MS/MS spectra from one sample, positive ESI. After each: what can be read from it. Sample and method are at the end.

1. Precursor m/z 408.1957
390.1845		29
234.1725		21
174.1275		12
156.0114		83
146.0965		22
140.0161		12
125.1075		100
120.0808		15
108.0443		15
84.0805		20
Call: [M+H]+ of C20H29N3O4S; best candidate, uncertain: CC(C)(O)CN(CC(O)C(N)Cc1ccccc1)S(=O)(=O)c1ccc(N)cc1. Class: Benzene and substituted derivatives. Elutes at 210 s.
Structure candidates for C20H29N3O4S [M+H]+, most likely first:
- CC(C)(O)CN(CC(O)C(N)Cc1ccccc1)S(=O)(=O)c1ccc(N)cc1 54%
- none of these 46%
Peak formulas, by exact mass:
- 84.0805 = C5H10N+
- 108.0443 = C6H6NO+
- 120.0808 = C8H10N+
- 125.1075 = C7H13N2+
- 140.0161 = C6H6NOS+
- 146.0965 = C10H12N+
- 156.0114 = C6H6NO2S+
- 174.1275 = C12H16N+
- 234.1725 = C14H22N2O+•
- 390.1845 = C20H28N3O3S+

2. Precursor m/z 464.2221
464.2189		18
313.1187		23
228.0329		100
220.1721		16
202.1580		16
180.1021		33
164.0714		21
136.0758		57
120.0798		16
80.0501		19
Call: C23H34N3O5S+; most likely C23H33N3O5S as [M+H]+. No structure assigned. Class: Benzene and substituted derivatives. Elutes at 254 s.
Peak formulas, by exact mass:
- 80.0501 = C5H6N+
- 136.0758 = C8H10NO+
- 164.0714 = C9H10NO2+
- 180.1021 = C10H14NO2+
- 228.0329 = C9H10NO4S+
- 313.1187 = C17H17N2O4+
- 464.2189 = C23H34N3O5S+ precursor

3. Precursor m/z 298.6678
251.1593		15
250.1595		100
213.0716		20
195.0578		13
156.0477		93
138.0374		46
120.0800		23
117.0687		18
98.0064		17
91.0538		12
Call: Fragments with one fitting formula: 91.0538 C7H7+. Elutes at 259 s.

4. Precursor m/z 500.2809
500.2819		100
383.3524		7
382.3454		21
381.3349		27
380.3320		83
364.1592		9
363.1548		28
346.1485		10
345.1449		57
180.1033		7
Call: Best ion formula, uncertain: C27H43NNaO4S+. A better scan would help confirm this. Elutes at 268 s.

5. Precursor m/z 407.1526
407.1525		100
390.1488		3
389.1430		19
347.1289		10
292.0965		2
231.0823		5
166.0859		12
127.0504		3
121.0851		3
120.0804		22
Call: Mass differences fit H2O to 389.1430. Ranked ion formulas (unconfirmed): C19H21F2N4O4+, score 0.66. Top candidate: [M+H]+ of C19H20F2N4O4. Assuming C19H21F2N4O4+: assigned ions: 389.1430 C19H19F2N4O3+, 292.0965 C18H14NO3+, 166.0859 C9H12NO2+, 127.0504 C5H7N2O2+, 120.0804 C8H10N+. Elutes at 28 s.

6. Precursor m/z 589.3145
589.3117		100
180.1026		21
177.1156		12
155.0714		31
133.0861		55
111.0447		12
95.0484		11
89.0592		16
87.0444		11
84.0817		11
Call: Fragments with one fitting formula: 133.0861 C6H13O3+, 111.0447 C6H7O2+, 89.0592 C4H9O2+, 87.0444 C4H7O2+. Elutes at 229 s.

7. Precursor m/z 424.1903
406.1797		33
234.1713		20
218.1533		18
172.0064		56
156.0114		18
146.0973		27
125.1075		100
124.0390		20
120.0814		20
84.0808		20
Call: C20H30N3O5S+; most likely C20H29N3O5S as [M+H]+. No structure assigned. Class: Benzene and substituted derivatives. Elutes at 200 s.
Peak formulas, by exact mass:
- 84.0808 = C5H10N+
- 120.0814 = C8H10N+
- 124.0390 = C6H6NO2+
- 125.1075 = C7H13N2+
- 146.0973 = C10H12N+
- 156.0114 = C6H6NO2S+
- 172.0064 = C6H6NO3S+
- 218.1533 = C14H20NO+
- 406.1797 = C20H28N3O4S+

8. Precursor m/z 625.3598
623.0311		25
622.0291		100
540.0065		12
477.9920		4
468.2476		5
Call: The ion is C34H49N4O7+. A better scan would help confirm this. Much of the strong signal is not assigned to this ion. Elutes at 254 s.

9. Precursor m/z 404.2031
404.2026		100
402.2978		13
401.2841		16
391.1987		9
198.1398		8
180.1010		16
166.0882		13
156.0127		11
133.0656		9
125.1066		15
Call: Best ion formula, uncertain: C20H31NNaO6+. Another ion of the same compound would help confirm this. Elutes at 215 s.

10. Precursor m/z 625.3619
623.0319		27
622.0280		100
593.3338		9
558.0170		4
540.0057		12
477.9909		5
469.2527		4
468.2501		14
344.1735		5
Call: The ion is C34H49N4O7+. A better scan would help confirm this. Much of the strong signal is not assigned to this ion. Elutes at 251 s.

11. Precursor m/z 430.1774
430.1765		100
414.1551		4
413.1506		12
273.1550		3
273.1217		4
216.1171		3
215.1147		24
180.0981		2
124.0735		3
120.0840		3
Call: [M+Na]+ of C20H29N3O4S; best candidate, uncertain: CC(C)(O)CN(CC(O)C(N)Cc1ccccc1)S(=O)(=O)c1ccc(N)cc1. Class: Benzene and substituted derivatives. Another ion of the same compound would help confirm this. Elutes at 209 s.
Peak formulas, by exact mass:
- 120.0840 = C5H14NS+
- 124.0735 = C5H11NNaO+
- 180.0981 = C5H14N3O4+
- 215.1147 = C11H16N2NaO+
- 273.1217 = C13H18N2NaO3+
- 273.1550 = C17H23NS+•
- 413.1506 = C20H26N2NaO4S+
- 430.1765 = C20H29N3NaO4S+ precursor

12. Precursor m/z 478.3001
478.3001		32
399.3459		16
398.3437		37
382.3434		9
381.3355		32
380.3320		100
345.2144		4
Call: Best ion formula, uncertain: C27H44NO4S+. Class: Steroids and steroid derivatives. Elutes at 268 s.
Peak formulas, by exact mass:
- 380.3320 = C27H42N+
- 398.3437 = C27H44NO+
- 478.3001 = C27H44NO4S+ precursor

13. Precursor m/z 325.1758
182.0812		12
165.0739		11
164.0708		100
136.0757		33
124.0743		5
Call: Best ion formula, uncertain: C16H25N2O5+. The call may need more than this one scan. Elutes at 187 s.
Peak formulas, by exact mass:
- 136.0757 = C8H10NO+
- 164.0708 = C9H10NO2+
- 182.0812 = C9H12NO3+

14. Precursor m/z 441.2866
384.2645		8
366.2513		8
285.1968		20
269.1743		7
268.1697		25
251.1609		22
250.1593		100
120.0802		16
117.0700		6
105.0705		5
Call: C25H37N4O3+; most likely C25H36N4O3 as [M+H]+. No structure assigned. Class: Carboxylic acids and derivatives. Elutes at 235 s.
Structure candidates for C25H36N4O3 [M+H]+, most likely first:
- CNC(=O)NC(C(=O)NC(Cc1ccccc1)CC(O)C(N)Cc1ccccc1)C(C)C (in silico) 17%
- none of these 83%
Peak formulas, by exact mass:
- 105.0705 = C8H9+
- 117.0700 = C9H9+
- 120.0802 = C8H10N+
- 250.1593 = C18H20N+
- 268.1697 = C18H22NO+
- 285.1968 = C18H25N2O+
- 384.2645 = C23H34N3O2+

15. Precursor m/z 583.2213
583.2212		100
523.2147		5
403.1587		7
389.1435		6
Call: Best ion formula, uncertain: C22H40NaO16+. Elutes at 133 s.
Peak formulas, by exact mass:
- 389.1435 = C15H26NaO10+
- 403.1587 = C16H28NaO10+
- 583.2212 = C22H40NaO16+ precursor

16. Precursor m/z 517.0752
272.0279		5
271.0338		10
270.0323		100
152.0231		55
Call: Best ion formula, uncertain: C16H20F2N6NaO6S2+. Class: Nucleoside and nucleotide analogues. Elutes at 36 s.

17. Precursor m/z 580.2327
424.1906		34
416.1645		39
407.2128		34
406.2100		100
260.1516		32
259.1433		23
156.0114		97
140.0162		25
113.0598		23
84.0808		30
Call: Best ion formula, uncertain: C27H38N3O9S+. Elutes at 255 s.
Structure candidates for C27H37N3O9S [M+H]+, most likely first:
- CC(C)(O)CN(CC(O)C(Cc1ccccc1)NC(=O)OC1COC2OCC(O)C12)S(=O)(=O)c1ccc(N)cc1 (in silico) 15%
- none of these 85%
Peak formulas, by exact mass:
- 84.0808 = C5H10N+
- 113.0598 = C6H9O2+
- 140.0162 = C6H6NOS+
- 156.0114 = C6H6NO2S+
- 259.1433 = C15H19N2O2+
- 260.1516 = C15H20N2O2+•
- 406.2100 = C21H30N2O6+•
- 416.1645 = C21H26N3O4S+
- 424.1906 = C20H30N3O5S+

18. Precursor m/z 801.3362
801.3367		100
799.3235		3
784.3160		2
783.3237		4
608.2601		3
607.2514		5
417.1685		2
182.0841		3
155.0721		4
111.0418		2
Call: Mass differences fit H2O to 783.3237. Elutes at 205 s.

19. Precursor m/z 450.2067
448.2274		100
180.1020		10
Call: Best ion formula, uncertain: C22H32N3O5S+. A better scan would help confirm this. Much of the strong signal is not assigned to this ion. Elutes at 221 s.

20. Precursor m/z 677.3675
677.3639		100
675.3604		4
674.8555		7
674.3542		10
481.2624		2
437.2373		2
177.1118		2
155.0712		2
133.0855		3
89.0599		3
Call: Fragments with one fitting formula: 89.0599 C4H9O2+. Elutes at 236 s.

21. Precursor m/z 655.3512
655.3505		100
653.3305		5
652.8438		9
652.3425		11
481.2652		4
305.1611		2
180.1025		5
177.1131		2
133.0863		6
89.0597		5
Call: Best ion formula, uncertain: C30H55O15+. A better scan would help confirm this. Elutes at 232 s.

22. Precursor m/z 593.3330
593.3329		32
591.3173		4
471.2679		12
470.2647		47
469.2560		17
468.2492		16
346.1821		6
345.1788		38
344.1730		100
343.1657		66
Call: C33H45N4O6+; most likely C33H44N4O6 as [M+H]+. No structure assigned. Class: Tetrapyrroles and derivatives. Elutes at 246 s.
Structure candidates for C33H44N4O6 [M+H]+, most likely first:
- CCC1=C(C)C(=O)NC1CC1=NC(=Cc2[nH]c(CC3NC(=O)C(CC)C3C)c(C)c2CCC(=O)O)C(CCC(=O)O)=C1C (in silico) 12%
- CCC=C(C)C(Cc1[nH]c(C=C2N=C(CC3NC(=O)C(C)=C3CC)C(C)=C2CCC(=O)O)c(CCC(=O)O)c1C)NC=O 4%
- none of these 84%
Peak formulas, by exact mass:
- 343.1657 = C19H23N2O4+
- 344.1730 = C19H24N2O4+•
- 468.2492 = C26H34N3O5+
- 469.2560 = C26H35N3O5+•
- 470.2647 = C26H36N3O5+
- 593.3329 = C33H45N4O6+ precursor

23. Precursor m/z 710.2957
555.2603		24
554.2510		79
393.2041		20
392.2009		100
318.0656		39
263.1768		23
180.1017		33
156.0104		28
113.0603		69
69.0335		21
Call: Fragments with one fitting formula: 113.0603 C6H9O2+, 69.0335 C4H5O+. Elutes at 265 s.

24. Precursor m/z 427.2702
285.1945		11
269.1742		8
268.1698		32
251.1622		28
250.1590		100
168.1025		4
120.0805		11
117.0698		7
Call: Likely CC(C)C(NC(N)=O)C(=O)NC(Cc1ccccc1)CC(O)C(N)Cc1ccccc1 (C24H34N4O3, [M+H]+). Class: Carboxylic acids and derivatives. Elutes at 227 s.
Structure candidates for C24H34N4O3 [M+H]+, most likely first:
- CC(C)C(NC(N)=O)C(=O)NC(Cc1ccccc1)CC(O)C(N)Cc1ccccc1 72%
- none of these 28%
Peak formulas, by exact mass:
- 117.0698 = C9H9+
- 120.0805 = C8H10N+ (*C(N)Cc1ccccc1)
- 168.1025 = C9H14NO2+
- 250.1590 = C18H20N+
- 268.1698 = C18H22NO+ (*C(Cc1ccccc1)CC(O)C(N)Cc1ccccc1)

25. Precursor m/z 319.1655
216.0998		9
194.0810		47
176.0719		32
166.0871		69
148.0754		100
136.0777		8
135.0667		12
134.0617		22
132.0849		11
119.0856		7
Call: C17H23N2O4+; most likely C17H22N2O4 as [M+H]+. No structure assigned. A better scan would help confirm this. Elutes at 227 s.
Peak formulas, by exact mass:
- 119.0856 = C9H11+
- 148.0754 = C9H10NO+
- 166.0871 = C9H12NO2+
- 194.0810 = C10H12NO3+

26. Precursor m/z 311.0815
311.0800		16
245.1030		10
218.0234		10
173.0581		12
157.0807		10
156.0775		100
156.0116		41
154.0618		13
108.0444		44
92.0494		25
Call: Likely Sulfadimethoxine, COc1cc(NS(=O)(=O)c2ccc(N)cc2)nc(OC)n1 (C12H14N4O4S, [M+H]+). Class: Benzene and substituted derivatives. Elutes at 230 s.
Structure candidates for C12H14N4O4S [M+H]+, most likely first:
- Sulfadimethoxine, COc1cc(NS(=O)(=O)c2ccc(N)cc2)nc(OC)n1 78%
- sulphamoprine, COc1cc(OC)nc(NS(=O)(=O)c2ccc(N)cc2)n1 9%
- Sulfadoxine, COc1ncnc(NS(=O)(=O)c2ccc(N)cc2)c1OC 5%
- none of these 8%
Peak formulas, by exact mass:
- 92.0494 = C6H6N+ (*c1ccc(N)cc1)
- 108.0444 = C6H6NO+
- 154.0618 = C6H8N3O2+ (*Nc1cc(OC)nc(OC)n1)
- 156.0116 = C6H6NO2S+ (*S(=O)(=O)c1ccc(N)cc1)
- 156.0775 = C6H10N3O2+ (*Nc1cc(OC)nc(OC)n1)
- 173.0581 = C9H7N3O+•
- 218.0234 = C6H8N3O4S+ (*S(=O)(=O)Nc1cc(OC)nc(OC)n1)
- 245.1030 = C12H13N4O2+
- 311.0800 = C12H15N4O4S+ precursor

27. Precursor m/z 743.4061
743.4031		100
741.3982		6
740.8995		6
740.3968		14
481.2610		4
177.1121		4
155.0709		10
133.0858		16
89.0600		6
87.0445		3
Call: Fragments with one fitting formula: 155.0709 C8H11O3+, 89.0600 C4H9O2+, 87.0445 C4H7O2+. Elutes at 243 s.

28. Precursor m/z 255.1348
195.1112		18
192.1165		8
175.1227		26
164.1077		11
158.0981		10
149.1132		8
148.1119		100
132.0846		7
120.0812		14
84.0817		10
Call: C12H19N2O4+; most likely C12H18N2O4 as [M+H]+. No structure assigned. Elutes at 42 s.
Structure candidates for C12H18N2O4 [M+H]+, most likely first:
- pyrraline, NC(CCCCn1c(C=O)ccc1CO)C(=O)O 30%
- none of these 70%
Peak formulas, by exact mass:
- 84.0817 = C5H10N+
- 120.0812 = C8H10N+
- 148.1119 = C10H14N+
- 164.1077 = C10H14NO+
- 175.1227 = C11H15N2+

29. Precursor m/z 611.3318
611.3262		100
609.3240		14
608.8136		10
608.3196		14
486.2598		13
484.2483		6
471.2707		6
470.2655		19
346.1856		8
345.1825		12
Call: No annotation. Elutes at 227 s.

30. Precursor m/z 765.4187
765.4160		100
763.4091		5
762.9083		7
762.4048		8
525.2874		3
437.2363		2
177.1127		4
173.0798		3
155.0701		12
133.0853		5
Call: No annotation. Elutes at 244 s.

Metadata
Organism: Homo sapiens
Instrument: maXis
Preparation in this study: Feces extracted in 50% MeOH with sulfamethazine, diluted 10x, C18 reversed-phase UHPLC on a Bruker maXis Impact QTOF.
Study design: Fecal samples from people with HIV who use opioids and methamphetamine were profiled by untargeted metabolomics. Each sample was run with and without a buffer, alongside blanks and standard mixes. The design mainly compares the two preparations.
Treatment: no buffer
Method: C18 RP-UHPLC, Bruker maXis Impact
Extract: 50% methanol
Clinical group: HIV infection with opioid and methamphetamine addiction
Material: feces
Study: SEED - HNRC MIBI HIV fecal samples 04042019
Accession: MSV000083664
